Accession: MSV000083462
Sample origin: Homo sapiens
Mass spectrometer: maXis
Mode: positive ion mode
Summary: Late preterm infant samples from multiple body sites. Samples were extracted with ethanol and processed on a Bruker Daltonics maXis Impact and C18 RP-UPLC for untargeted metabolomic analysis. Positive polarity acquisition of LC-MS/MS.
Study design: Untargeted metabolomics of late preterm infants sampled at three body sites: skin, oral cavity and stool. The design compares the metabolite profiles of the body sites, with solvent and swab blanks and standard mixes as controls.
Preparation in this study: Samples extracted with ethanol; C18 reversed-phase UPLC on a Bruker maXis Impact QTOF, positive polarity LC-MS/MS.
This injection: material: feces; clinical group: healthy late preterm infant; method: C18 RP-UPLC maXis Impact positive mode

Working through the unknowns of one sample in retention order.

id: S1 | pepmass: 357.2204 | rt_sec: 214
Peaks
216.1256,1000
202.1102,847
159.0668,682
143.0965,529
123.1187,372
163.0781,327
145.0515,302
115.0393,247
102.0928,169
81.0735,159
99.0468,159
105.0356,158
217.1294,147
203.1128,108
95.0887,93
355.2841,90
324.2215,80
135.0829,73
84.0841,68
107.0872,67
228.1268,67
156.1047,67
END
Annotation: Likely magnesium adduct ion: MgC17H34N2O2Cl+.

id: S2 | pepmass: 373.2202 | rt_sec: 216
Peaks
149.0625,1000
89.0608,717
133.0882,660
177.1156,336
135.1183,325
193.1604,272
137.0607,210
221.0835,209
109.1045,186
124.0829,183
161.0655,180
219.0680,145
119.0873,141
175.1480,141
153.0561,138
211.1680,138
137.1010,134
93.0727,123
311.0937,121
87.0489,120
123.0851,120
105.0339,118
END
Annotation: Ion C19H33O7+, likely [M+H]+ of C19H32O7; structure open. A better scan would help confirm this.
Peak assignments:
89.0608: C4H9O2+
105.0339: C7H5O+
119.0873: C9H11+
133.0882: C6H13O3+
135.1183: C10H15+
137.0607: C8H9O2+
153.0561: C8H9O3+
175.1480: C13H19+
193.1604: C13H21O+
211.1680: C13H23O2+

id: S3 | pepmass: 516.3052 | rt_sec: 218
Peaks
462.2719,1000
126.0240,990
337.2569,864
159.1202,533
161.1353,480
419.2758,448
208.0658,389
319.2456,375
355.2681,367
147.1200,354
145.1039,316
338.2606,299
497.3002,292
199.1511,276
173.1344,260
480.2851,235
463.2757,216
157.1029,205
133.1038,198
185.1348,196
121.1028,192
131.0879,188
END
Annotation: [M+H]+ of C26H45NO7S, probably taurohyocholic acid, CC(CCC(=O)NCCS(=O)(=O)O)C1CCC2C3C(O)C(O)C4CC(O)CCC4(C)C3CCC12C. Class: Steroids and steroid derivatives.
Possible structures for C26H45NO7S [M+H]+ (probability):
taurohyocholic acid, CC(CCC(=O)NCCS(=O)(=O)O)C1CCC2C3C(O)C(O)C4CC(O)CCC4(C)C3CCC12C, p=0.70
other, p=0.30
Peak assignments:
121.1028: C9H13+
126.0240: C2H8NO3S+
145.1039: C8H17S+
147.1200: C8H19S+
157.1029: C12H13+
159.1202: C9H19S+
161.1353: C9H21S+
173.1344: C13H17+
208.0658: C7H14NO4S+
462.2719: C26H40NO4S+ loss of 3 H2O
480.2851: C26H42NO5S+ loss of 2 H2O

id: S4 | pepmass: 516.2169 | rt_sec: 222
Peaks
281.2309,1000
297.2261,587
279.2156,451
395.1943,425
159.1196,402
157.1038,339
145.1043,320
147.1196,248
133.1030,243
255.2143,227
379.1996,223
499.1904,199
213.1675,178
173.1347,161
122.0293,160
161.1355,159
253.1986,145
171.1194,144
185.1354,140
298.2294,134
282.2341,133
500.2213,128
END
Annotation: Tentative composition C24H38NO7S2+. A better scan would help confirm this.
Peak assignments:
122.0293: C3H8NO2S+
133.1030: C10H13+
145.1043: C8H17S+
147.1196: C8H19S+
159.1196: C9H19S+
161.1355: C9H21S+
213.1675: C13H25S+
499.1904: C24H35O7S2+ loss of NH3

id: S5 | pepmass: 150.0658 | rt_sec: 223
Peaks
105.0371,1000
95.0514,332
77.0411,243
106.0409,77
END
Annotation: Tentative composition C7H8N3O+. A better scan would help confirm this. Much of the strong signal is not assigned to this ion.

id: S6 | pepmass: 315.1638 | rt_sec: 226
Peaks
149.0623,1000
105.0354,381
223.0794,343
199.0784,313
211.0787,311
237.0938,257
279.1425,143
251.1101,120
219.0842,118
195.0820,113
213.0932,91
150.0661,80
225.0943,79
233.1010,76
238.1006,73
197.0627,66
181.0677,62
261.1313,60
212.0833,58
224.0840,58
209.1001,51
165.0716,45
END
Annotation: Ion C19H23O4+, likely [M+H]+ of C19H22O4; structure open. A better scan would help confirm this.
Possible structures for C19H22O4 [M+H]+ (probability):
Oc1ccc2cc1-c1cc(ccc1O)CCC(O)CC(O)CC2, p=0.28
other, p=0.72
Peak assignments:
105.0354: C7H5O+
149.0623: C9H9O2+
165.0716: C13H9+
181.0677: C13H9O+
195.0820: C14H11O+
197.0627: C13H9O2+
199.0784: C13H11O2+
211.0787: C14H11O2+
213.0932: C14H13O2+
225.0943: C15H13O2+ loss of C4H10O2
237.0938: C16H13O2+ loss of C3H10O2
251.1101: C17H15O2+ loss of C2H8O2
261.1313: C19H17O+ loss of 3 H2O
279.1425: C19H19O2+ loss of 2 H2O

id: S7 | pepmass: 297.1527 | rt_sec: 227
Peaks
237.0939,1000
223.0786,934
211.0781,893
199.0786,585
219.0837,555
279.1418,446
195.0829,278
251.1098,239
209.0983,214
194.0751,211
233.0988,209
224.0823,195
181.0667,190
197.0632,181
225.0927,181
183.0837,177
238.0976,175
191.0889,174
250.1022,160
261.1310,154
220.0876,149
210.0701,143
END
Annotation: Reads as metal adduct ion.

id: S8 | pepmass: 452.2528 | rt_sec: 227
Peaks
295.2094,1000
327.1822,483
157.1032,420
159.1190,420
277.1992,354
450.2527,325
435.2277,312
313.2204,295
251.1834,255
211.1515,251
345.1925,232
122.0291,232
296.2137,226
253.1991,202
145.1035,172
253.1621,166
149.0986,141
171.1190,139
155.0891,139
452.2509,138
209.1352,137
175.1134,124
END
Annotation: Ion C24H38NO5S+, likely [M+H]+ of C24H37NO5S; structure open. Class: Steroids and steroid derivatives.
Peak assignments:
122.0291: C3H8NO2S+
155.0891: C9H15S+
157.1032: C12H13+
159.1190: C12H15+
171.1190: C13H15+
175.1134: C12H15O+
327.1822: C21H27OS+
345.1925: C21H29O2S+
452.2509: C24H38NO5S+ (precursor)

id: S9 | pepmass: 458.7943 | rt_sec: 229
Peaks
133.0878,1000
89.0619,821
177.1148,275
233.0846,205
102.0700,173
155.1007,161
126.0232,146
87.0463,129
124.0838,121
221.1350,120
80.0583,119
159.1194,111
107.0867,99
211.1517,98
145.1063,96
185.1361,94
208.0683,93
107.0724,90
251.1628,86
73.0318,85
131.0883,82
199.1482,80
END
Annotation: Low-mass fragments fit 107.0867 C8H11+, 89.0619 C4H9O2+, 87.0463 C4H7O2+. Commonly read as 89.0619 (polyethylene glycol unit), though other structures fit. No formula scored well. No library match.

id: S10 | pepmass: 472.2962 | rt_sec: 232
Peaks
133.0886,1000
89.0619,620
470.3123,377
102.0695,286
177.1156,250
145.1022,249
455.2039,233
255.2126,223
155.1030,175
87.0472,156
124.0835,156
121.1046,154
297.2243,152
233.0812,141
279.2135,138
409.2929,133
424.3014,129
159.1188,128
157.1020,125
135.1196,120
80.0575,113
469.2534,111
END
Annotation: Tentative composition C24H42NO8+. A better scan would help confirm this.
Peak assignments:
89.0619: C4H9O2+
145.1022: C11H13+
157.1020: C12H13+
159.1188: C12H15+
233.0812: C13H13O4+
255.2126: C19H27+
279.2135: C21H27+
297.2243: C21H29O+

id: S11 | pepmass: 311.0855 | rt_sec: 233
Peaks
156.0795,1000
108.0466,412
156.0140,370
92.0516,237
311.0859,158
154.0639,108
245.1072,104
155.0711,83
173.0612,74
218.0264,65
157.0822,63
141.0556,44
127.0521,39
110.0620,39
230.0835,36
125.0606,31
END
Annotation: [M+H]+ of C12H14N4O4S; best candidate, uncertain: Sulfadimethoxine, COc1cc(NS(=O)(=O)c2ccc(N)cc2)nc(OC)n1. A better scan would help confirm this.
Possible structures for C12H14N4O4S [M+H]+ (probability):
Sulfadimethoxine, COc1cc(NS(=O)(=O)c2ccc(N)cc2)nc(OC)n1, p=0.63
sulphamoprine, COc1cc(OC)nc(NS(=O)(=O)c2ccc(N)cc2)n1, p=0.07
Sulfadoxine, COc1ncnc(NS(=O)(=O)c2ccc(N)cc2)c1OC, p=0.04
other, p=0.26
Peak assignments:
141.0556: C7H9O3+
155.0711: C8H11O3+
156.0140: C6H6NO2S+
245.1072: C12H13N4O2+ loss of H2O2S
311.0859: C12H15N4O4S+ (precursor)

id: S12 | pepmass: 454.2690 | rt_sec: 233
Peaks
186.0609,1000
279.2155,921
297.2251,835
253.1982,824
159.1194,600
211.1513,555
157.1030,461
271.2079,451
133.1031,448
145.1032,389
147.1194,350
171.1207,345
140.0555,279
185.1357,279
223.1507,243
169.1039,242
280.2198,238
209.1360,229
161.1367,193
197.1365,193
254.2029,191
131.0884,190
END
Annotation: Tentative composition C24H40NO5S+. A better scan would help confirm this.
Peak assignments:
131.0884: C7H15S+
133.1031: C10H13+
145.1032: C11H13+
157.1030: C12H13+
161.1367: C9H21S+
171.1207: C10H19S+
185.1357: C11H21S+
186.0609: C8H12NO2S+
197.1365: C12H21S+

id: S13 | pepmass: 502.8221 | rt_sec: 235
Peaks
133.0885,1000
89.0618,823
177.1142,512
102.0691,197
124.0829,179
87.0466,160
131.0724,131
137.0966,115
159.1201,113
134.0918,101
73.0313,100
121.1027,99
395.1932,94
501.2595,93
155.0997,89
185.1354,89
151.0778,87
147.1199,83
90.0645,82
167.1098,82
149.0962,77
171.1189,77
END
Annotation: Low-mass fragments fit 121.1027 C9H13+, 89.0618 C4H9O2+. Commonly read as 89.0618 (polyethylene glycol unit), though other structures fit. No formula scored well. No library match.

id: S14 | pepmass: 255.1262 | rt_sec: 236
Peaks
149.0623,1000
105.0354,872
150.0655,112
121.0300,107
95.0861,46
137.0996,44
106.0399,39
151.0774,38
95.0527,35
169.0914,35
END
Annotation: [M+H]+ of C13H18O5, probably 2-[2-(2-hydroxyethoxy)ethoxy]ethyl benzoate, O=C(OCCOCCOCCO)c1ccccc1. Class: Benzene and substituted derivatives.
Possible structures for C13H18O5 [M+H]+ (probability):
2-[2-(2-hydroxyethoxy)ethoxy]ethyl benzoate, O=C(OCCOCCOCCO)c1ccccc1, p=0.78
other, p=0.22
Peak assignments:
95.0861: C7H11+
105.0354: C7H5O+ benzoyl
121.0300: C7H5O2+
149.0623: C9H9O2+

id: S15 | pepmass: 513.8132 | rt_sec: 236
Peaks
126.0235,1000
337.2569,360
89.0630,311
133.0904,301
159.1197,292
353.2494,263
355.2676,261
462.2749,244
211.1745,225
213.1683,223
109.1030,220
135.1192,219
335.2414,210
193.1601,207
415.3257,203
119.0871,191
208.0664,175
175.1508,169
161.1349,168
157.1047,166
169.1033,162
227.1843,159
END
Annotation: Low-mass fragments fit 135.1192 C10H15+, 109.1030 C8H13+. No formula scored well. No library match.

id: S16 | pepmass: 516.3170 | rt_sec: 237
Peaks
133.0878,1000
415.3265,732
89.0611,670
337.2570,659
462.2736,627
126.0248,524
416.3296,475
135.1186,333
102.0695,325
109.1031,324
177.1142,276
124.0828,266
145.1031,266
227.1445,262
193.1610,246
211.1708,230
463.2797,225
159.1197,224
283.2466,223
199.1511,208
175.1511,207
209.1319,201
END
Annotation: Tentative composition C26H46NO9+. A better scan would help confirm this.
Peak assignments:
89.0611: C4H9O2+
109.1031: C8H13+
133.0878: C6H13O3+
135.1186: C10H15+
145.1031: C11H13+
175.1511: C13H19+
177.1142: C8H17O4+
193.1610: C13H21O+
199.1511: C15H19+
209.1319: C16H17+
211.1708: C13H23O2+
227.1445: C16H19O+
283.2466: C21H31+
462.2736: C22H40NO9+ loss of C4H6

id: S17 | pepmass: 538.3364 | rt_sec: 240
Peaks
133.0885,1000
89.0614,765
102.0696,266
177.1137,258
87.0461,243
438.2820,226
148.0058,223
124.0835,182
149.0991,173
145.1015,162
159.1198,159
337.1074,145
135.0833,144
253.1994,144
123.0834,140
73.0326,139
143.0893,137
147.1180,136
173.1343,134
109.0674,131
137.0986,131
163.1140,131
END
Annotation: Low-mass fragments fit 137.0986 C9H13O+, 89.0614 C4H9O2+, 87.0461 C4H7O2+. Commonly read as 89.0614 (polyethylene glycol unit), though other structures fit. No formula scored well. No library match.

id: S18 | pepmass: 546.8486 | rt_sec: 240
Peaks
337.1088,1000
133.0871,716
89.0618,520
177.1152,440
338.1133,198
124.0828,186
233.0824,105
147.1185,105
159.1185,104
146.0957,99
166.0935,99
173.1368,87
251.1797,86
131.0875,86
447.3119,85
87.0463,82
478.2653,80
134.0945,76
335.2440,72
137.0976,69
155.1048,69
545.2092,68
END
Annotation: Low-mass fragments fit 89.0618 C4H9O2+, 87.0463 C4H7O2+. Commonly read as 89.0618 (polyethylene glycol unit), though other structures fit. No formula scored well. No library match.

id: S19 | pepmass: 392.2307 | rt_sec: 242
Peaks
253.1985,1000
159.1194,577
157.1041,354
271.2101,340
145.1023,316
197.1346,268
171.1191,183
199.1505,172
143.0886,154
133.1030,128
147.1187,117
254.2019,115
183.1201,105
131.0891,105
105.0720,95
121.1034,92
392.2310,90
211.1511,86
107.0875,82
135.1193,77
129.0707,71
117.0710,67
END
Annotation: Tentative composition C22H34NO3S+.
Peak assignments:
107.0875: C8H11+
117.0710: C9H9+
121.1034: C9H13+
129.0707: C10H9+
131.0891: C7H15S+
133.1030: C10H13+
135.1193: C10H15+
143.0886: C8H15S+
145.1023: C11H13+
147.1187: C11H15+
157.1041: C9H17S+
183.1201: C11H19S+
392.2310: C22H34NO3S+ (precursor)

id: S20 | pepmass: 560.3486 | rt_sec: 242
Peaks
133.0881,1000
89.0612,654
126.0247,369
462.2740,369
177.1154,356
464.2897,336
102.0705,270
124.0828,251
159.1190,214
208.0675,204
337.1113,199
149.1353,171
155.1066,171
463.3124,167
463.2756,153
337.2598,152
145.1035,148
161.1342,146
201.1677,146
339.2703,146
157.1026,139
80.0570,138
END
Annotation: Low-mass fragments fit 89.0612 C4H9O2+. Commonly read as 89.0612 (polyethylene glycol unit), though other structures fit. No formula scored well. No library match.

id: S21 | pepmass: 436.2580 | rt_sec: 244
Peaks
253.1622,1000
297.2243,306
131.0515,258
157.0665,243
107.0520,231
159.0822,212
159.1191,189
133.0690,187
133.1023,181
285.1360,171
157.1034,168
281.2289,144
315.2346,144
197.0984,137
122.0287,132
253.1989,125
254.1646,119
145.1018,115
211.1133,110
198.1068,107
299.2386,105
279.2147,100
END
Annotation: Tentative composition C24H38NO4S+. A better scan would help confirm this.
Possible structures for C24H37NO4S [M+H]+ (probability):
CC(=O)C1C(SCC(N)C(=O)O)CC2C3CC=C4CC(O)CCC4(C)C3CCC21C, p=0.34
other, p=0.66
Peak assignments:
107.0520: C4H11OS+
122.0287: C3H8NO2S+
133.0690: C6H13OS+
133.1023: C10H13+
145.1018: C11H13+
157.0665: C11H9O+
157.1034: C12H13+
159.0822: C11H11O+
159.1191: C12H15+
211.1133: C15H15O+

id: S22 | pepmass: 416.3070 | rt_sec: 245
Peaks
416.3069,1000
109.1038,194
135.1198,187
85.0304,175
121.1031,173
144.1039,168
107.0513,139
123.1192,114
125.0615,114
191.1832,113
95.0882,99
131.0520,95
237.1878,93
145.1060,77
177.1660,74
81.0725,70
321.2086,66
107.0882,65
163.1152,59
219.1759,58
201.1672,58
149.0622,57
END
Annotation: Ion C22H42NO6+, likely [M+H]+ of C22H41NO6; structure open.
Peak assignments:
85.0304: C4H5O2+
107.0513: C7H7O+
121.1031: C9H13+
123.1192: C9H15+
125.0615: C7H9O2+
144.1039: C7H14NO2+
149.0622: C9H9O2+
177.1660: C13H21+
201.1672: C15H21+
219.1759: C15H23O+
237.1878: C15H25O2+
321.2086: C19H29O4+ loss of C3H13NO2
416.3069: C22H42NO6+ (precursor)
